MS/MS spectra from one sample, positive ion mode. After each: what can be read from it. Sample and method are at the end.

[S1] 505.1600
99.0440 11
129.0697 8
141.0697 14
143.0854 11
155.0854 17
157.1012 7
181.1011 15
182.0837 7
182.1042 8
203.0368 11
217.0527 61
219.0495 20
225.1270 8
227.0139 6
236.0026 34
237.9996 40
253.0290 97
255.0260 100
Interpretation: Low-mass fragments fit 157.1012 C12H13+, 155.0854 C12H11+, 143.0854 C11H11+, 141.0697 C11H9+, 129.0697 C10H9+, 99.0440 C5H7O2+. Candidate ion formulas, none certain: C20H30N2O11P+ (score 0.10, explains 100%). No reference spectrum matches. RT 295 s.

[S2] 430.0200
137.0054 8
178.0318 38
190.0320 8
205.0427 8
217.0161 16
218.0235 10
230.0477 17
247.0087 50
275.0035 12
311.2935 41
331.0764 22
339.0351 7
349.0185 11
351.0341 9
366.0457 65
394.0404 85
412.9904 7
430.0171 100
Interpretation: Candidate ion formulas, none certain: C20H14Cl2N3O2S+ (score 0.08, explains 92%). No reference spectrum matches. RT 303 s.

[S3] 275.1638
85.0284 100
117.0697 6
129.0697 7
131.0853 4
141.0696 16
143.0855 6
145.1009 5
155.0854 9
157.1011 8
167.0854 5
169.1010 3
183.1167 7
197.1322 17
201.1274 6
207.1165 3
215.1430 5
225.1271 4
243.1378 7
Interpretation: Likely formula C17H22O3 ([M+H]+, ion C17H23O3+). RT 298 s.
Fragment ions: 85.0284 C4H5O2+; 117.0697 C9H9+; 129.0697 C10H9+; 141.0696 C11H9+; 143.0855 C11H11+; 145.1009 C11H13+; 155.0854 C12H11+; 157.1011 C12H13+; 183.1167 C14H15+; 197.1322 C15H17+; 201.1274 C14H17O+; 215.1430 C15H19O+; 243.1378 C16H19O2+
Ranked candidates for C17H22O3 [M+H]+: Lahorenoic acid B, COC(=O)CCCCCc1ccccc1C=CC(C)=O: 0.36; other: 0.64

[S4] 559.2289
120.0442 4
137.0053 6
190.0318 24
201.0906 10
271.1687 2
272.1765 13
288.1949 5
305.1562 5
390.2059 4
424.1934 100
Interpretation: Ion formula probably C29H39N2O5S2+. RT 281 s.
Fragment ions: 120.0442 C7H6NO+; 137.0053 C7H5OS+; 190.0318 C10H8NOS+; 201.0906 C13H13O2+; 272.1765 C18H24O2+•; 288.1949 C18H26NO2+; 305.1562 C18H25O2S+; 424.1934 C25H30NO3S+

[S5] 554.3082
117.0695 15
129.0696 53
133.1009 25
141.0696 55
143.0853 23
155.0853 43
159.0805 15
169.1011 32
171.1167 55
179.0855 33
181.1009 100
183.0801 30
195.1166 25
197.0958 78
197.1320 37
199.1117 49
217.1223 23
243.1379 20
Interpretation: Likely formula C32H40O7 ([M+NH4]+, ion C32H44NO7+). RT 301 s.
Fragment ions: 117.0695 C9H9+; 129.0696 C10H9+; 133.1009 C10H13+; 141.0696 C11H9+; 143.0853 C11H11+; 155.0853 C12H11+; 159.0805 C11H11O+; 169.1011 C13H13+; 171.1167 C13H15+; 179.0855 C14H11+; 181.1009 C14H13+; 183.0801 C13H11O+; 195.1166 C15H15+; 197.0958 C14H13O+; 197.1320 C15H17+; 199.1117 C14H15O+; 217.1223 C14H17O2+; 243.1379 C16H19O2+

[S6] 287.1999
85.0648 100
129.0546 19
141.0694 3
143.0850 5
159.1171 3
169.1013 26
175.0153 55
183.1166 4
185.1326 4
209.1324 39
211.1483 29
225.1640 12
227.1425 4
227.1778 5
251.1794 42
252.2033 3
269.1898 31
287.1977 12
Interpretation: Likely formula C19H26O2 ([M+H]+, ion C19H27O2+). RT 309 s.
Fragment ions: 85.0648 C5H9O+; 143.0850 C11H11+; 169.1013 C13H13+; 183.1166 C14H15+; 209.1324 C16H17+; 211.1483 C16H19+; 225.1640 C17H21+; 251.1794 C19H23+; 269.1898 C19H25O+; 287.1977 C19H27O2+ (precursor)
Ranked candidates for C19H26O2 [M+H]+: CC12CCC3C(=CC=C4CC(O)CCC43C)C1CCC2=O: 0.07; 19-Nor-4-hydroxyabieta-8,11,13-trien-7-one, CC(C)c1ccc2c(c1)C(=O)CC1C(C)(O)CCCC21C: 0.04; other: 0.89

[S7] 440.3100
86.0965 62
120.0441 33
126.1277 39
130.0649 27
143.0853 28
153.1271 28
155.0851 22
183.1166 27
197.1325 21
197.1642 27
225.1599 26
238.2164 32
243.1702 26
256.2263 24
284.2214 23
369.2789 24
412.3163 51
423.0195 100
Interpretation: Mass differences fit CO to 412.3163. Low-mass fragments fit 155.0851 C12H11+, 143.0853 C11H11+, 130.0649 C9H8N+, 126.1277 C8H16N+, 86.0965 C5H12N+. Formula: undetermined. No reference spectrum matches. RT 294 s.

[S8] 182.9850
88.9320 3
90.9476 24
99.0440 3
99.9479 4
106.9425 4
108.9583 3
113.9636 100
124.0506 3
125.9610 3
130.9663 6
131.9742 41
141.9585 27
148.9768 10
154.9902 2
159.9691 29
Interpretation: Reads as inorganic or metal-containing ion. RT 270 s.

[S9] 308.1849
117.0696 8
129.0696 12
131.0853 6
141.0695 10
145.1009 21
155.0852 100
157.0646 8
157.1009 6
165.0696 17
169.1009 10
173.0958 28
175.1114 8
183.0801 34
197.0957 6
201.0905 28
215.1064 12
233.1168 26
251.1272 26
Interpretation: Likely formula C17H22O4 ([M+NH4]+, ion C17H26NO4+). RT 291 s.
Fragment ions: 117.0696 C9H9+; 129.0696 C10H9+; 131.0853 C10H11+; 141.0695 C11H9+; 145.1009 C11H13+; 155.0852 C12H11+; 157.0646 C11H9O+; 157.1009 C12H13+; 165.0696 C13H9+; 169.1009 C13H13+; 173.0958 C12H13O+; 175.1114 C12H15O+; 197.0957 C14H13O+; 215.1064 C14H15O2+; 233.1168 C14H17O3+; 251.1272 C14H19O4+

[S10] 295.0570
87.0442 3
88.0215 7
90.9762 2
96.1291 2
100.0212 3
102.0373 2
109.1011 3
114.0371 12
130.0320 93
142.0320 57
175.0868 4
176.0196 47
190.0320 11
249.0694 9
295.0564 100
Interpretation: Likely formula C13H14N2O2S2 ([M+H]+, ion C13H15N2O2S2+). RT 255 s.
Fragment ions: 88.0215 C3H6NS+; 114.0371 C5H8NS+; 130.0320 C5H8NOS+; 142.0320 C6H8NOS+; 175.0868 C10H11N2O+; 176.0196 C6H10NOS2+; 190.0320 C10H8NOS+; 249.0694 C12H13N2O2S+; 295.0564 C13H15N2O2S2+ (precursor)
Ranked candidates for C13H14N2O2S2 [M+H]+: CN1C(=O)CSC1C1CSC(c2ccccc2O)=N1 (in silico): 0.19; other: 0.81

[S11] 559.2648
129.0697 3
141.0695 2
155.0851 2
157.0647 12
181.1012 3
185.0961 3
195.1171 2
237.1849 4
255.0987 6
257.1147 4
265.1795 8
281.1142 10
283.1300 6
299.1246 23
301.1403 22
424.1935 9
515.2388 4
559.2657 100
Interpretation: Likely formula C32H40O7 ([M+Na]+, ion C32H40NaO7+). RT 296 s.
Fragment ions: 129.0697 C10H9+; 141.0695 C11H9+; 155.0851 C12H11+; 157.0647 C11H9O+; 181.1012 C14H13+; 185.0961 C13H13O+; 195.1171 C15H15+; 237.1849 C15H25O2+; 255.0987 C14H16NaO3+; 257.1147 C14H18NaO3+; 265.1795 C16H25O3+; 281.1142 C16H18NaO3+; 283.1300 C16H20NaO3+; 299.1246 C16H20NaO4+; 301.1403 C16H22NaO4+; 515.2388 C30H36NaO6+; 559.2657 C32H40NaO7+ (precursor)

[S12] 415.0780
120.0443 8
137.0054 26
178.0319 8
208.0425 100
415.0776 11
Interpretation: Ion formula probably C20H19N2O4S2+. RT 300 s.
Fragment ions: 120.0443 C7H6NO+; 137.0054 C7H5OS+; 178.0319 C9H8NOS+; 208.0425 C10H10NO2S+; 415.0776 C20H19N2O4S2+ (precursor)

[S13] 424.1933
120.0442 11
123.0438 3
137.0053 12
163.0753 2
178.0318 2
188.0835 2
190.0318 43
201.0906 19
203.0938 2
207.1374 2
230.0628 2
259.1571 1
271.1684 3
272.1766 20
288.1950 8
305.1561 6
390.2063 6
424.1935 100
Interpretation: Mass differences fit H2S to 390.2063. Candidate ion formulas, none certain: C25H30NO3S+ (score 0.84, explains 100%). The first would be C25H29NO3S as [M+H]+. Assuming C25H30NO3S+: assigned ions: 390.2063 C25H28NO3+, 305.1561 C18H25O2S+, 288.1950 C18H26NO2+, 271.1684 C18H23O2+, 207.1374 C13H19O2+, 201.0906 C13H13O2+, 190.0318 C10H8NOS+, 137.0053 C7H5OS+, 123.0438 C7H7O2+, 120.0442 C7H6NO+. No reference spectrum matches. RT 304 s.

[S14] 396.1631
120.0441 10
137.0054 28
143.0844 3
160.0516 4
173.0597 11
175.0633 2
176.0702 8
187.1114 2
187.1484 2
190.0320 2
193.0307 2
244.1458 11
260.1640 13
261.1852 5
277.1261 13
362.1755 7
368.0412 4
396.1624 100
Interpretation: Likely formula C23H25NO3S ([M+H]+, ion C23H26NO3S+). RT 259 s.
Fragment ions: 120.0441 C7H6NO+; 137.0054 C7H5OS+; 143.0844 C11H11+; 160.0516 C10H8O2+•; 173.0597 C11H9O2+; 176.0702 C10H10NO2+; 187.1114 C13H15O+; 187.1484 C14H19+; 190.0320 C10H8NOS+; 193.0307 C10H9O2S+; 244.1458 C16H20O2+•; 260.1640 C16H22NO2+; 277.1261 C16H21O2S+; 362.1755 C23H24NO3+; 396.1624 C23H26NO3S+ (precursor)

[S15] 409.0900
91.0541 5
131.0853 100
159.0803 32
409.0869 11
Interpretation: Low-mass fragments fit 131.0853 C10H11+, 91.0541 C7H7+. Candidate ion formulas, none certain: C20H18NaO8+ (score 0.41, explains 100%). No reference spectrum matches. RT 318 s.

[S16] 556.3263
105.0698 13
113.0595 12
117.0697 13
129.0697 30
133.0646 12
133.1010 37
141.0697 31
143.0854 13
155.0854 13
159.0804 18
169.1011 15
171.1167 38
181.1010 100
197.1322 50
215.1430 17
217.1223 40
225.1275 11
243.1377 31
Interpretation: Likely formula C32H42O7 ([M+NH4]+, ion C32H46NO7+). RT 297 s.
Fragment ions: 105.0698 C8H9+; 113.0595 C6H9O2+; 117.0697 C9H9+; 129.0697 C10H9+; 133.0646 C9H9O+; 133.1010 C10H13+; 141.0697 C11H9+; 143.0854 C11H11+; 155.0854 C12H11+; 159.0804 C11H11O+; 169.1011 C13H13+; 171.1167 C13H15+; 181.1010 C14H13+; 197.1322 C15H17+; 215.1430 C15H19O+; 217.1223 C14H17O2+; 225.1275 C16H17O+; 243.1377 C16H19O2+

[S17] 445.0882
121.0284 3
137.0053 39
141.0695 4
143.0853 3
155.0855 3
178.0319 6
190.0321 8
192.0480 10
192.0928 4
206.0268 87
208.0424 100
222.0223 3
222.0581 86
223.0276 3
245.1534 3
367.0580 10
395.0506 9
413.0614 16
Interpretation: Ion formula probably C21H21N2O5S2+. RT 295 s.
Fragment ions: 137.0053 C7H5OS+; 141.0695 C11H9+; 178.0319 C9H8NOS+; 190.0321 C10H8NOS+; 192.0480 C10H10NOS+; 206.0268 C10H8NO2S+; 208.0424 C10H10NO2S+; 222.0581 C11H12NO2S+; 367.0580 C19H15N2O2S2+; 395.0506 C20H15N2O3S2+; 413.0614 C20H17N2O4S2+

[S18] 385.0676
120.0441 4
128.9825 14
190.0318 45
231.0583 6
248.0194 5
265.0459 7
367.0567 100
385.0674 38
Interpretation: Mass differences fit H2O to 367.0567. Candidate ion formulas, none certain: C19H17N2O3S2+ (score 0.48, explains 100%). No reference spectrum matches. RT 309 s.

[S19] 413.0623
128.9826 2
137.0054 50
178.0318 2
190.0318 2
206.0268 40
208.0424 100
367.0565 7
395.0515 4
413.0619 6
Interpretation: Probably not a sample metabolite as such: iron adduct ion, FeC12H23NO11+. RT 305 s.

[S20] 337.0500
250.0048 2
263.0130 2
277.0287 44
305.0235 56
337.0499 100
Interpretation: Mass differences fit CH4O to 305.0235, C2H4O2 to 277.0287. Candidate ion formulas, none certain: C12H18O7PS+ (score 0.45, explains 100%); C17H14NaO4S+ (score 0.29, explains 100%); C16H15Cl2N2O2+ (score 0.24, explains 100%). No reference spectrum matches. RT 261 s.

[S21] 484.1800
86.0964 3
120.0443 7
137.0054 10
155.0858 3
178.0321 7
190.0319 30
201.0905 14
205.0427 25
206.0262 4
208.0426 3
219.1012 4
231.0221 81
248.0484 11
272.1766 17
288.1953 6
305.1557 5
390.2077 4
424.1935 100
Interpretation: Ion formula probably C26H30NO6S+. This scan alone may not settle the call. RT 301 s.
Fragment ions: 120.0443 C7H6NO+; 137.0054 C7H5OS+; 178.0321 C9H8NOS+; 190.0319 C10H8NOS+; 201.0905 C13H13O2+; 219.1012 C13H15O3+; 272.1766 C18H24O2+•; 288.1953 C18H26NO2+; 305.1557 C18H25O2S+; 390.2077 C25H28NO3+

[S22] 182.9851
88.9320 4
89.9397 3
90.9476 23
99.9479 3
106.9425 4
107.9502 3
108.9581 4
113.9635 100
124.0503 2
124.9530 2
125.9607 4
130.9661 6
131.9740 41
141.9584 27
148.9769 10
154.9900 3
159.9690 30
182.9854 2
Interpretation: Probably not a sample metabolite as such: iron adduct ion, FeC5H7N2O2+. RT 308 s.

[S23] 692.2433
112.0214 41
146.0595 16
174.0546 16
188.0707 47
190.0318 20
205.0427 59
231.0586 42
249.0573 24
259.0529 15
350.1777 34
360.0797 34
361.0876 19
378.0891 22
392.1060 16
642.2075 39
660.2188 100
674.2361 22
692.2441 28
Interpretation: Mass differences fit CH4O to 660.2188. Formula: undetermined. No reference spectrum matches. RT 307 s.

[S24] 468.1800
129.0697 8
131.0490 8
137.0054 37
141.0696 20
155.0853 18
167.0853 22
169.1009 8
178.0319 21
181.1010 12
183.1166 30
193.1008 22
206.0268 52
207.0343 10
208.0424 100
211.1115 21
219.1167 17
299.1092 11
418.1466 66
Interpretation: Low-mass fragments fit 169.1009 C13H13+, 155.0853 C12H11+, 141.0696 C11H9+, 129.0697 C10H9+. Formula: undetermined. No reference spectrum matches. RT 294 s.

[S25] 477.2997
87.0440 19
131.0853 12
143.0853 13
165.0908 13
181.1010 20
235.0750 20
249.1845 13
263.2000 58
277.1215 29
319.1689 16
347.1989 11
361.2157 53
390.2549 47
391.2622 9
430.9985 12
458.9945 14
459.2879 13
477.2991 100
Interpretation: Ion formula probably C31H41O4+. RT 307 s.
Fragment ions: 87.0440 C4H7O2+; 131.0853 C10H11+; 143.0853 C11H11+; 165.0908 C10H13O2+; 181.1010 C14H13+; 235.0750 C16H11O2+; 249.1845 C16H25O2+; 263.2000 C17H27O2+; 277.1215 C19H17O2+; 319.1689 C22H23O2+; 347.1989 C24H27O2+; 361.2157 C25H29O2+; 390.2549 C27H34O2+•; 391.2622 C27H35O2+; 459.2879 C31H39O3+; 477.2991 C31H41O4+ (precursor)

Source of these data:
Organism or sample type: Pseudomonas
Acquired on: Q Exactive
Fraction: 12
Title: Fractions Pseudomonas
Accession: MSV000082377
